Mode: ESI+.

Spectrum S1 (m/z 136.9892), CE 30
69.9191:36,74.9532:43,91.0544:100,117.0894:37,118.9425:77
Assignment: Likely inorganic or metal-containing ion. This scan alone may not settle the call. (p = 0.78). tR 25.9 min.

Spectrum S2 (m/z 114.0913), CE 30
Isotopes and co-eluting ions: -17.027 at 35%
68.0504:8 (C4H6N+ (loss of C2H6O)),69.0707:9 (C5H9+ (loss of CH3NO)),70.0295:10 (C3H4NO+ (loss of C3H8)),71.8912:7,72.9379:10
79.0550:5 (C6H7+ (loss of H2O + NH3)),82.0297:8,86.0607:5 (C4H8NO+ (loss of C2H4)),90.9481:4,93.9697:4
96.0807:5 (C6H10N+ (loss of H2O)),97.0654:7 (C6H9O+ (loss of NH3)),114.0912:100 (precursor)
Assignment: Ion formula C6H12NO+; adduct and structure open. (p = 1.00). tR 25.9 min.

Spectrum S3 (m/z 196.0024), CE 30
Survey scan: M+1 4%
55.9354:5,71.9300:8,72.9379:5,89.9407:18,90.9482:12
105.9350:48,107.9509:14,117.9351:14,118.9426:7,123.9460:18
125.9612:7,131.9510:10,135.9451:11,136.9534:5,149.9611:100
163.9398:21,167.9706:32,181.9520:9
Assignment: Likely inorganic or metal-containing ion. (p = 0.80). tR 25.9 min.

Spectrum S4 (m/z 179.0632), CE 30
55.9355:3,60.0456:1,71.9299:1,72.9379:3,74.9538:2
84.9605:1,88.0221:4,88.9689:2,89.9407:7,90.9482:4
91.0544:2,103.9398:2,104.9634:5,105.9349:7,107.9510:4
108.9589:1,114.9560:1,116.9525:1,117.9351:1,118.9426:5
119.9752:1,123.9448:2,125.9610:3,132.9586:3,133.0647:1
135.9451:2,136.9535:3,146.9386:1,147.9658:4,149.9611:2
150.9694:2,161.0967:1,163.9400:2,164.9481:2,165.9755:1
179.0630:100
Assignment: Likely inorganic or metal-containing ion. (p = 0.80). tR 25.9 min.

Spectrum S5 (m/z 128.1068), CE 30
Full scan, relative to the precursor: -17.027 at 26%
55.0548:49 (C4H7+ (loss of C3H7NO)),82.0657:100 (C5H8N+ (loss of C2H6O)),83.0862:76 (C6H11+ (loss of CH3NO)),100.0760:49 (C5H10NO+ (loss of C2H4)),118.0640:32
Assignment: Ion C7H14NO+, likely [M+H]+ of C7H13NO; structure open. (p = 0.86). tR 25.9 min.
Ranked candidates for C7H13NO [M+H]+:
- N-Cyclohexylformamide, O=CNC1CCCCC1 (14%)
- Cyclohexanecarboxamide, NC(=O)C1CCCCC1 (3%)
- something else (83%)

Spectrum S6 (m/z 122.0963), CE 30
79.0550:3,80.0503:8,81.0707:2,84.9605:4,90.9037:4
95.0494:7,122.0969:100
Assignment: Ion formula C8H12N+; adduct and structure open. tR 25.9 min.

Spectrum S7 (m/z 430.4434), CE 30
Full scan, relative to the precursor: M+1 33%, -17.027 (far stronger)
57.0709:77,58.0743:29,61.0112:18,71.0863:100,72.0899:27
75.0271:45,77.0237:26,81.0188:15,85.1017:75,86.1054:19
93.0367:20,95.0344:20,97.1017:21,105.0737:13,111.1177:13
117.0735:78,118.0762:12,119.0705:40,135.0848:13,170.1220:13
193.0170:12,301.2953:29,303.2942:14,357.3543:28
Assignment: Fragments with one fitting formula: 119.0705 C5H11O3+, 111.1177 C8H15+, 97.1017 C7H13+, 85.1017 C6H13+, 77.0237 C2H5O3+. tR 25.9 min.

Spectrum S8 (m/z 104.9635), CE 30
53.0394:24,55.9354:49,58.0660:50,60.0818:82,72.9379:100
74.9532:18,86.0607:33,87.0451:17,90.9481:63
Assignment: Probably not a sample metabolite as such: iron adduct ion, FeCH5O2+. (p = 0.97). tR 25.9 min.

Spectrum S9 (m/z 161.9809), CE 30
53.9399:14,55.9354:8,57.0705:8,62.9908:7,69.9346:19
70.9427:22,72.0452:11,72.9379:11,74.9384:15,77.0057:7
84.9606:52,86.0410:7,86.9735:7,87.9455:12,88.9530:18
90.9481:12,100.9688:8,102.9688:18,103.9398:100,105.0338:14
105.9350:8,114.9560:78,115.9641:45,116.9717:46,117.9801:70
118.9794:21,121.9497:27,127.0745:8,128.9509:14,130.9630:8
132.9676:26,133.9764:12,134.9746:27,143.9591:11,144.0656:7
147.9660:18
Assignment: Likely inorganic or metal-containing ion. (p = 0.80). tR 25.9 min.

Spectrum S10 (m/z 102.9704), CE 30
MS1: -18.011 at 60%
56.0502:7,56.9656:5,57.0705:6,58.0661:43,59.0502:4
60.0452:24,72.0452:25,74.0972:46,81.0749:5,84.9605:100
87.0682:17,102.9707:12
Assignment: Mass differences fit H2O to 84.9605. tR 25.9 min.

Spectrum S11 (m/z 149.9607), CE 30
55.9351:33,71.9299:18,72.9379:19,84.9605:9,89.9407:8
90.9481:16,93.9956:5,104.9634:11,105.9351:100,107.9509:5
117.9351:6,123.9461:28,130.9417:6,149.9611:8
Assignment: Likely inorganic or metal-containing ion. (p = 0.80). tR 25.9 min.

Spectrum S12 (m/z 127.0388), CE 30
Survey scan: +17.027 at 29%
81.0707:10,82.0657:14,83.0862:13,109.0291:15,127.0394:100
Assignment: Tentative composition C6H7O3+. tR 25.9 min.

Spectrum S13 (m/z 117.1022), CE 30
56.0506:5 (C3H6N+ (loss of C2H7NO)),70.0657:31 (C4H8N+ (loss of CH5NO)),72.0453:100 (C3H6NO+ (loss of C2H7N)),84.0455:11,84.9604:47
88.0762:32 (C4H10NO+ (loss of CH3N)),89.0796:5,117.1026:6 (precursor)
Assignment: Ion C5H13N2O+, likely [M+H]+ of C5H12N2O; structure open. (p = 0.90) The spectrum may be mixed. tR 25.9 min.
Ranked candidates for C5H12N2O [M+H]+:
- Tetramethylurea, CN(C)C(=O)N(C)C (56%)
- something else (44%)

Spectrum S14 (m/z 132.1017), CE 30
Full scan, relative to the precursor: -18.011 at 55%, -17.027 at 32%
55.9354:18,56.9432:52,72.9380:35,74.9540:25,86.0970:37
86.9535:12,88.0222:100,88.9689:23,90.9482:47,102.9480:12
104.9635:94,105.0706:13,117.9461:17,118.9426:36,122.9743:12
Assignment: Ion formula C6H14NO2+; adduct and structure open. Some main peaks are unassigned, so the spectrum may be mixed. tR 25.9 min.

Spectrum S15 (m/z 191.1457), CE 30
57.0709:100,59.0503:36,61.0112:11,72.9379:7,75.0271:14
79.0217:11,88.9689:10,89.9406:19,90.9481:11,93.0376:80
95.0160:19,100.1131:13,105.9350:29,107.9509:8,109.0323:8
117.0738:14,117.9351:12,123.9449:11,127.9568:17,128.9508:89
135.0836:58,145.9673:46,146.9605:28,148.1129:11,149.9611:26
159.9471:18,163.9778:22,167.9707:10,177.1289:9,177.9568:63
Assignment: Mass differences fit C4H8 to 135.0836. tR 25.9 min.

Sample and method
Organism or sample type: Homo sapiens
Instrument: Agilent 6545 QTOF
Genotype: control (empty vector)
Material: breast cancer cells
Extract: 80% methanol
Strain: MDA-MB-231
This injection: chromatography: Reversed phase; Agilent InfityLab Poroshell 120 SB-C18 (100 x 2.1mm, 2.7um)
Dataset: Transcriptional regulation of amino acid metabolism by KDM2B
